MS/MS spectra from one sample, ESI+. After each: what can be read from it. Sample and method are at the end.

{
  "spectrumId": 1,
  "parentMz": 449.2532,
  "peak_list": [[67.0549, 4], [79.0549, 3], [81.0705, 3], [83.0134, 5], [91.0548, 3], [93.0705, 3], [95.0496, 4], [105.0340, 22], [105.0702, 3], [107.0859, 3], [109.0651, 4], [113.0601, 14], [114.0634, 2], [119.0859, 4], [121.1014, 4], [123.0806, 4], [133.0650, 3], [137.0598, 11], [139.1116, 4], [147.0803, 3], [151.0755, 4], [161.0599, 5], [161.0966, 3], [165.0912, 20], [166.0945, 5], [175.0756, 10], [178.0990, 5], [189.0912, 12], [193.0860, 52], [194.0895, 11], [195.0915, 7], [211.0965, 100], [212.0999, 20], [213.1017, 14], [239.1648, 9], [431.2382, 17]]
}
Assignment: C25H37O7+; most likely C25H36O7 as [M+H]+. No structure assigned. (p = 0.84). CE 27.5.
Assigned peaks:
- 83.0134: C4H3O2+
- 95.0496: C6H7O+
- 105.0340: C7H5O+
- 113.0601: C6H9O2+
- 121.1014: C9H13+
- 137.0598: C8H9O2+
- 139.1116: C9H15O+
- 151.0755: C9H11O2+
- 161.0599: C10H9O2+
- 165.0912: C10H13O2+
- 175.0756: C11H11O2+
- 189.0912: C12H13O2+
- 193.0860: C11H13O3+
- 211.0965: C11H15O4+
- 239.1648: C14H23O3+

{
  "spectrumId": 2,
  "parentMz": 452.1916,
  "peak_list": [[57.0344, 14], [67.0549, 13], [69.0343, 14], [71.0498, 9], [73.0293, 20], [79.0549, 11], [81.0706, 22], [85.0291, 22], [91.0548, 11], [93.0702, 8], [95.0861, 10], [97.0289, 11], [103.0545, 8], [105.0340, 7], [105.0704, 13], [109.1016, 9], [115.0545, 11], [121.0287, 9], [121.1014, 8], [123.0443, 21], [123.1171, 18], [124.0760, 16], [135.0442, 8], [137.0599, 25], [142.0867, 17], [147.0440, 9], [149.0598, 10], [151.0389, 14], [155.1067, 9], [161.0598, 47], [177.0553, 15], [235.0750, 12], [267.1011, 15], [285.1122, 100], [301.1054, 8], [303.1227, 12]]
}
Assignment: Best ion formula, uncertain: C22H30NO9+. (p = 0.83). CE 27.5.
Assigned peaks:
- 57.0344: C3H5O+
- 67.0549: C5H7+
- 69.0343: C4H5O+
- 71.0498: C4H7O+
- 73.0293: C3H5O2+
- 79.0549: C6H7+
- 81.0706: C6H9+
- 85.0291: C4H5O2+
- 91.0548: C7H7+
- 93.0702: C7H9+
- 95.0861: C7H11+
- 97.0289: C5H5O2+
- 103.0545: C8H7+
- 105.0340: C7H5O+
- 105.0704: C8H9+
- 109.1016: C8H13+
- 115.0545: C9H7+
- 121.0287: C7H5O2+
- 121.1014: C9H13+
- 123.0443: C7H7O2+
- 123.1171: C9H15+
- 135.0442: C8H7O2+
- 137.0599: C8H9O2+
- 147.0440: C9H7O2+
- 149.0598: C9H9O2+
- 151.0389: C8H7O3+
- 155.1067: C9H15O2+
- 161.0598: C10H9O2+
- 177.0553: C10H9O3+
- 235.0750: C16H11O2+
- 285.1122: C17H17O4+
- 303.1227: C17H19O5+

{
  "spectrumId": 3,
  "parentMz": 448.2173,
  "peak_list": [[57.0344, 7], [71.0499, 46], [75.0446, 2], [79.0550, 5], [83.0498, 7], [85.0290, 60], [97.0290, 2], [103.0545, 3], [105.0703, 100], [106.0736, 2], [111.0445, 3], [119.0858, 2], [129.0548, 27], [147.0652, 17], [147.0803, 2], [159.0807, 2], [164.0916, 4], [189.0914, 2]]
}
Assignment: Tentatively CC1OC(OC2C(O)C(CO)OC(OCCc3ccccc3)C2O)C(O)C(O)C1O or a related isomer (C20H30O10, [M+NH4]+). Likely class: Organooxygen compounds. (p = 0.52). CE 27.5.
Assigned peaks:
- 57.0344: C3H5O+
- 71.0499: C4H7O+
- 79.0550: C6H7+
- 83.0498: C5H7O+
- 85.0290: C4H5O2+
- 105.0703: C8H9+
- 129.0548: C6H9O3+
- 147.0652: C6H11O4+
- 164.0916: C6H14NO4+

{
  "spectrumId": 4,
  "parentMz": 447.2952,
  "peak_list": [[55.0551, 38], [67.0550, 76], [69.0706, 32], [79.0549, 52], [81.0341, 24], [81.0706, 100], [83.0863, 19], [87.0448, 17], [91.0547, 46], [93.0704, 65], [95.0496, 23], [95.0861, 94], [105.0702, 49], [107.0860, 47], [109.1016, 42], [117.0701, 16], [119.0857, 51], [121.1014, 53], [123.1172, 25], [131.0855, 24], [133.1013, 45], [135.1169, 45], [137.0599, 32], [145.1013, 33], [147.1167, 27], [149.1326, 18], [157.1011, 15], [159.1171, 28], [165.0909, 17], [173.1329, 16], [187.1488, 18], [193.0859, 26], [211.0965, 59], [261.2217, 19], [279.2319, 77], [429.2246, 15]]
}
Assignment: Low-mass fragments fit 173.1329 C13H17+, 159.1171 C12H15+, 157.1011 C12H13+, 149.1326 C11H17+, 147.1167 C11H15+, 145.1013 C11H13+, 135.1169 C10H15+, 133.1013 C10H13+, 131.0855 C10H11+, 123.1172 C9H15+, 121.1014 C9H13+, 119.0857 C9H11+, 117.0701 C9H9+, 109.1016 C8H13+, 107.0860 C8H11+, 105.0702 C8H9+, 95.0861 C7H11+, 95.0496 C6H7O+, 93.0704 C7H9+, 91.0547 C7H7+, 81.0341 C5H5O+, 79.0549 C6H7+. CE 27.5.

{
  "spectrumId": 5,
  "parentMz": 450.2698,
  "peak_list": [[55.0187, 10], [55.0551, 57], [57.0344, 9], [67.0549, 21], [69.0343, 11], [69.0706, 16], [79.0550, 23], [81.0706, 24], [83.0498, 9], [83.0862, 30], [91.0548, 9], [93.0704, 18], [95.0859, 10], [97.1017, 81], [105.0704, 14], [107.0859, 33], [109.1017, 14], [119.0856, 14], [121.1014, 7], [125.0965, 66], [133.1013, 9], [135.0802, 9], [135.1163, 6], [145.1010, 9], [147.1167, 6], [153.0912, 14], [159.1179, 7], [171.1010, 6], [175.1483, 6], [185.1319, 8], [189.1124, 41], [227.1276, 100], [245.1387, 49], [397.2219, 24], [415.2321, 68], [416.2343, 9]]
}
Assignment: Best ion formula, uncertain: C21H40NO9+. CE 27.5.
Assigned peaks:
- 55.0187: C3H3O+
- 55.0551: C4H7+
- 57.0344: C3H5O+
- 67.0549: C5H7+
- 69.0343: C4H5O+
- 69.0706: C5H9+
- 79.0550: C6H7+
- 81.0706: C6H9+
- 83.0498: C5H7O+
- 83.0862: C6H11+
- 91.0548: C7H7+
- 93.0704: C7H9+
- 95.0859: C7H11+
- 97.1017: C7H13+
- 105.0704: C8H9+
- 107.0859: C8H11+
- 109.1017: C8H13+
- 119.0856: C9H11+
- 121.1014: C9H13+
- 125.0965: C8H13O+
- 133.1013: C10H13+
- 135.0802: C9H11O+
- 135.1163: C10H15+
- 145.1010: C11H13+
- 147.1167: C11H15+
- 153.0912: C9H13O2+
- 159.1179: C12H15+
- 171.1010: C9H15O3+
- 175.1483: C13H19+
- 185.1319: C14H17+
- 189.1124: C9H17O4+
- 227.1276: C12H19O4+
- 245.1387: C12H21O5+
- 397.2219: C21H33O7+ (loss of 2 H2O + NH3)
- 415.2321: C21H35O8+ (loss of H2O + NH3)

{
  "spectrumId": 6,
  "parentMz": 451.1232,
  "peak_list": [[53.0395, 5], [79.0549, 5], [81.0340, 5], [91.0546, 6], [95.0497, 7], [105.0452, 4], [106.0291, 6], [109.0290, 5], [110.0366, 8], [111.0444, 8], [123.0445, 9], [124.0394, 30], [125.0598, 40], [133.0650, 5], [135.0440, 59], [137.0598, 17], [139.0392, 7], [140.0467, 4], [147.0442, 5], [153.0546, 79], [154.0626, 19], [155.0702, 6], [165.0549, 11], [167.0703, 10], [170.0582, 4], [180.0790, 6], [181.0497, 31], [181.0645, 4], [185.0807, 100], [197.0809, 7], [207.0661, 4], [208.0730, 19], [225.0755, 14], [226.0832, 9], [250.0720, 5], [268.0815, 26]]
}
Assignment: Low-mass fragments fit 155.0702 C8H11O3+, 153.0546 C8H9O3+, 139.0392 C7H7O3+, 125.0598 C7H9O2+, 124.0394 C6H6NO2+, 123.0445 C7H7O2+, 111.0444 C6H7O2+, 95.0497 C6H7O+, 91.0546 C7H7+, 79.0549 C6H7+. CE 27.5.

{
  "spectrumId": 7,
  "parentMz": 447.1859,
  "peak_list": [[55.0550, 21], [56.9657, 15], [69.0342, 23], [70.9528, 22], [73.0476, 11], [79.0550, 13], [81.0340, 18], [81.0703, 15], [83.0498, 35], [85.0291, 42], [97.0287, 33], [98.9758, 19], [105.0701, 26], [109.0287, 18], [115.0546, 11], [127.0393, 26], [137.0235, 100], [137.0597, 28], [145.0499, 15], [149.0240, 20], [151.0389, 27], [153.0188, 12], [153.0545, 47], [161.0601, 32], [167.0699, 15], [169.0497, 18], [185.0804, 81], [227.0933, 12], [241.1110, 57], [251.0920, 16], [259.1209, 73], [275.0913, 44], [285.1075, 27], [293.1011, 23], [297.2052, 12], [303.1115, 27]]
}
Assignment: Best ion formula, uncertain: C20H31O11+. (p = 0.84). CE 27.5.
Possible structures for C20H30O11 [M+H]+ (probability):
- 0.10 Phenethyl sophoroside, OCC1OC(OC2C(OCCc3ccccc3)OC(CO)C(O)C2O)C(O)C(O)C1O
- 0.90 other
Assigned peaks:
- 55.0550: C4H7+
- 69.0342: C4H5O+
- 79.0550: C6H7+
- 81.0340: C5H5O+
- 81.0703: C6H9+
- 83.0498: C5H7O+
- 85.0291: C4H5O2+
- 97.0287: C5H5O2+
- 105.0701: C8H9+
- 109.0287: C6H5O2+
- 115.0546: C9H7+
- 127.0393: C6H7O3+
- 137.0235: C7H5O3+
- 137.0597: C8H9O2+
- 145.0499: C6H9O4+
- 149.0240: C8H5O3+
- 151.0389: C8H7O3+
- 153.0188: C7H5O4+
- 153.0545: C8H9O3+
- 161.0601: C10H9O2+
- 167.0699: C9H11O3+
- 169.0497: C8H9O4+
- 185.0804: C9H13O4+
- 251.0920: C13H15O5+

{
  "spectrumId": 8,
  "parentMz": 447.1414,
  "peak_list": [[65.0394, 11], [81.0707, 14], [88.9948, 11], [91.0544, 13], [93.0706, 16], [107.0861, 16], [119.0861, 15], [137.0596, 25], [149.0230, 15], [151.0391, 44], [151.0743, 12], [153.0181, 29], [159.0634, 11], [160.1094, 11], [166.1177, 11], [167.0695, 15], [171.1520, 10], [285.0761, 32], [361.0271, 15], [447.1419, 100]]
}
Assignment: Low-mass fragments fit 119.0861 C9H11+, 107.0861 C8H11+, 93.0706 C7H9+, 91.0544 C7H7+. CE 27.5.

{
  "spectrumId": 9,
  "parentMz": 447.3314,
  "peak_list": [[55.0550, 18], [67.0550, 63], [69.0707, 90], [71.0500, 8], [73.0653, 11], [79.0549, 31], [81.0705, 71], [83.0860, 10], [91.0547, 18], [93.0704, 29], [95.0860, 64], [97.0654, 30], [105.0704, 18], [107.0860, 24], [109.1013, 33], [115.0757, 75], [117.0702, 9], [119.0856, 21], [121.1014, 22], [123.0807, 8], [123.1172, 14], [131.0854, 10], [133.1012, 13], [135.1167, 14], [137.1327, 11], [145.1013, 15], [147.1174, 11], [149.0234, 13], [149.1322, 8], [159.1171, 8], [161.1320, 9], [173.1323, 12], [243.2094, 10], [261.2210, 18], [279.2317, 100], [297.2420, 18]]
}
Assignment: Low-mass fragments fit 173.1323 C13H17+, 159.1171 C12H15+, 149.1322 C11H17+, 147.1174 C11H15+, 145.1013 C11H13+, 137.1327 C10H17+, 135.1167 C10H15+, 133.1012 C10H13+, 131.0854 C10H11+, 123.1172 C9H15+, 123.0807 C8H11O+, 121.1014 C9H13+, 119.0856 C9H11+, 117.0702 C9H9+, 115.0757 C6H11O2+, 109.1013 C8H13+, 107.0860 C8H11+, 105.0704 C8H9+, 97.0654 C6H9O+, 95.0860 C7H11+, 93.0704 C7H9+, 91.0547 C7H7+, 83.0860 C6H11+, 81.0705 C6H9+, 79.0549 C6H7+, 73.0653 C4H9O+. CE 27.5.

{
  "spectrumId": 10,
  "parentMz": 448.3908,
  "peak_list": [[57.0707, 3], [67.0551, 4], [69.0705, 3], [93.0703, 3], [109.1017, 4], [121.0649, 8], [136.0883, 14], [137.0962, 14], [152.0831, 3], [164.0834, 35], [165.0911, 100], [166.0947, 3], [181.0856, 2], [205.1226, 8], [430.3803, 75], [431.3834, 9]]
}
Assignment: Neutral losses: H2O to 430.3803. Formula candidates: C27H50N3O2+, score 0.65. The first would be C27H49N3O2 as [M+H]+. Under C27H50N3O2+: assigned ions: 430.3803 C27H48N3O+, 205.1226 C13H17O2+, 165.0911 C10H13O2+, 137.0962 C9H13O+, 121.0649 C8H9O+. CE 27.5.

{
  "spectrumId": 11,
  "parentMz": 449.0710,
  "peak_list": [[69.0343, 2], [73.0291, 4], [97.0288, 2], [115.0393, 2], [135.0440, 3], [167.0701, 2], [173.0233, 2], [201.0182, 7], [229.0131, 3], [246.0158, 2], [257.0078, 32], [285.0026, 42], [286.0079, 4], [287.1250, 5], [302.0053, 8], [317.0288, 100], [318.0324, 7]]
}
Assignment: Tentatively COc1c(O)cc2c(=O)oc3c(O)c(OC4OCC(O)C(O)C4O)cc4c(=O)oc1c2c34 or a related isomer (C20H16O12, [M+H]+). (p = 0.52). CE 27.5.
Possible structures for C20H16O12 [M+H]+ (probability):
- 0.25 COc1c(O)cc2c(=O)oc3c(O)c(OC4OCC(O)C(O)C4O)cc4c(=O)oc1c2c34
- 0.75 other
Assigned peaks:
- 73.0291: C3H5O2+
- 317.0288: C15H9O8+

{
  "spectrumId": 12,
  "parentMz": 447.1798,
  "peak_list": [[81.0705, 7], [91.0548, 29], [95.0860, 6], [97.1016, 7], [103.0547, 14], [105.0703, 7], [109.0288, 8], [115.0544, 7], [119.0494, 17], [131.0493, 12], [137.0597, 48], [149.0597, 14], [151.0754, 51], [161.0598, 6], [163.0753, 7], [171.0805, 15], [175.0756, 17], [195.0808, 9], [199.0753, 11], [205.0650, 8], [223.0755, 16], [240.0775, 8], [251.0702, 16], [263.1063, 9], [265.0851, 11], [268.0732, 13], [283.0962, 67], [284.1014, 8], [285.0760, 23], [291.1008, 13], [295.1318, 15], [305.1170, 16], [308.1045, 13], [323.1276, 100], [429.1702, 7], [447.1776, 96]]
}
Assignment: Formula candidates: C27H27O6+, score 0.70; C19H31N2O8S+, score 0.26. Under C27H27O6+: assigned ions: 429.1702 C27H25O5+, 323.1276 C20H19O4+, 305.1170 C20H17O3+, 285.0760 C16H13O5+, 283.0962 C17H15O4+, 263.1063 C18H15O2+, 251.0702 C16H11O3+, 223.0755 C15H11O2+, 205.0650 C15H9O+, 199.0753 C13H11O2+, 195.0808 C14H11O+, 175.0756 C11H11O2+, 171.0805 C12H11O+, 163.0753 C10H11O2+, 161.0598 C10H9O2+, 151.0754 C9H11O2+, 149.0597 C9H9O2+, 137.0597 C8H9O2+, 131.0493 C9H7O+, 119.0494 C8H7O+, 115.0544 C9H7+, 109.0288 C6H5O2+, 105.0703 C8H9+, 103.0547 C8H7+, 97.1016 C7H13+, 95.0860 C7H11+, 91.0548 C7H7+, 81.0705 C6H9+. CE 27.5.

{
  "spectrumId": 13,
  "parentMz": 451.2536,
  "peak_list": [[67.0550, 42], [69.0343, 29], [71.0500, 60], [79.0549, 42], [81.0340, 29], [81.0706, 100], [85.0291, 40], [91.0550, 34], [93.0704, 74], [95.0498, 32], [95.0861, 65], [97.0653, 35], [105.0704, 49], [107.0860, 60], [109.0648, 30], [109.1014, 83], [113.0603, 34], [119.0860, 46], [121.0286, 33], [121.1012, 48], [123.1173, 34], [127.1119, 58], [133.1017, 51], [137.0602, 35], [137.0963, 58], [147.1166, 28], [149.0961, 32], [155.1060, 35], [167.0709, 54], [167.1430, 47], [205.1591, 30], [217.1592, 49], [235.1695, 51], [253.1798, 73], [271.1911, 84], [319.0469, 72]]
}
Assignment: C21H39O10+; most likely C21H38O10 as [M+H]+. No structure assigned. (p = 0.77). CE 27.5.
Assigned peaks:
- 67.0550: C5H7+
- 69.0343: C4H5O+
- 71.0500: C4H7O+
- 79.0549: C6H7+
- 81.0340: C5H5O+
- 81.0706: C6H9+
- 85.0291: C4H5O2+
- 91.0550: C7H7+
- 93.0704: C7H9+
- 95.0498: C6H7O+
- 95.0861: C7H11+
- 97.0653: C6H9O+
- 105.0704: C8H9+
- 107.0860: C8H11+
- 109.0648: C7H9O+
- 109.1014: C8H13+
- 113.0603: C6H9O2+
- 119.0860: C9H11+
- 121.0286: C7H5O2+
- 121.1012: C9H13+
- 123.1173: C9H15+
- 127.1119: C8H15O+
- 133.1017: C10H13+
- 137.0602: C8H9O2+
- 137.0963: C9H13O+
- 147.1166: C11H15+
- 149.0961: C10H13O+
- 155.1060: C9H15O2+
- 167.0709: C9H11O3+
- 167.1430: C11H19O+
- 205.1591: C14H21O+
- 217.1592: C15H21O+
- 235.1695: C15H23O2+
- 253.1798: C15H25O3+
- 271.1911: C15H27O4+

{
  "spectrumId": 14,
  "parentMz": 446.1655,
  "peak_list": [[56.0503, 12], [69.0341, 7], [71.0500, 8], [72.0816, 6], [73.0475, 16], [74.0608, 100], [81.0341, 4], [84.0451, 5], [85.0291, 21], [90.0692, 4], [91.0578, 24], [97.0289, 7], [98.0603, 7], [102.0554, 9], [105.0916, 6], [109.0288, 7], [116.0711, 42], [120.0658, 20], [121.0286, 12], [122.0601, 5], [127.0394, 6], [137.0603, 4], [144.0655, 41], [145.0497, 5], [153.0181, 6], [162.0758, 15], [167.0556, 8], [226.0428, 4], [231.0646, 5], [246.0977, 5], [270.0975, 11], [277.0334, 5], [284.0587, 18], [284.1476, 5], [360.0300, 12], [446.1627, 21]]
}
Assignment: C19H28NO11+; most likely C19H27NO11 as [M+H]+. No structure assigned. (p = 0.81). CE 27.5.
Assigned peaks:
- 56.0503: C3H6N+
- 69.0341: C4H5O+
- 71.0500: C4H7O+
- 72.0816: C4H10N+
- 74.0608: C3H8NO+
- 84.0451: C4H6NO+
- 85.0291: C4H5O2+
- 97.0289: C5H5O2+
- 98.0603: C5H8NO+
- 102.0554: C4H8NO2+
- 105.0916: C5H13O2+
- 109.0288: C6H5O2+
- 116.0711: C5H10NO2+
- 120.0658: C4H10NO3+
- 121.0286: C7H5O2+
- 122.0601: C7H8NO+
- 127.0394: C6H7O3+
- 137.0603: C8H9O2+
- 144.0655: C6H10NO3+
- 145.0497: C6H9O4+
- 153.0181: C7H5O4+
- 162.0758: C6H12NO4+
- 167.0556: C5H11O6+
- 231.0646: C13H11O4+
- 246.0977: C10H16NO6+
- 270.0975: C12H16NO6+
- 446.1627: precursor

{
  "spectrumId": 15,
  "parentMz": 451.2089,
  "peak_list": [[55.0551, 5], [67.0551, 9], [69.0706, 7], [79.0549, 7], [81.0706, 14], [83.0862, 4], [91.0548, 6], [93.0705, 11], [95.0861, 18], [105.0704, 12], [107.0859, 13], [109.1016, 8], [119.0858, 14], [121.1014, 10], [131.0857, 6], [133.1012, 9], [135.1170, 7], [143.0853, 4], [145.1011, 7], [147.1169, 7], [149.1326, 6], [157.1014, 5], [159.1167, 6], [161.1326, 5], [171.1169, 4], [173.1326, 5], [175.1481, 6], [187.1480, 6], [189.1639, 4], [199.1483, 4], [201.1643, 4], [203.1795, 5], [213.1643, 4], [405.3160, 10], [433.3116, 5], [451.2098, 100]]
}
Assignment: Low-mass fragments fit 173.1326 C13H17+, 171.1169 C13H15+, 161.1326 C12H17+, 159.1167 C12H15+, 157.1014 C12H13+, 149.1326 C11H17+, 147.1169 C11H15+, 145.1011 C11H13+, 143.0853 C11H11+, 135.1170 C10H15+, 133.1012 C10H13+, 131.0857 C10H11+, 121.1014 C9H13+, 119.0858 C9H11+, 109.1016 C8H13+, 107.0859 C8H11+, 105.0704 C8H9+, 95.0861 C7H11+, 93.0705 C7H9+, 91.0548 C7H7+, 83.0862 C6H11+, 81.0706 C6H9+, 79.0549 C6H7+. Formula candidates: C20H36O9P+, score 0.30. CE 27.5.

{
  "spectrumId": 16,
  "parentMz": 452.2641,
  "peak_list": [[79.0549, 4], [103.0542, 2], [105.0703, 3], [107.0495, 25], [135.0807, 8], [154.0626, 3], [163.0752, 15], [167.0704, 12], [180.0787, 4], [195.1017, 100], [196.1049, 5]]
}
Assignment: Low-mass fragments fit 135.0807 C9H11O+, 107.0495 C7H7O+. CE 27.5.

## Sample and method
Study organism: Callistemon rigidus
Mass spectrometer: Q Exactive
Dataset: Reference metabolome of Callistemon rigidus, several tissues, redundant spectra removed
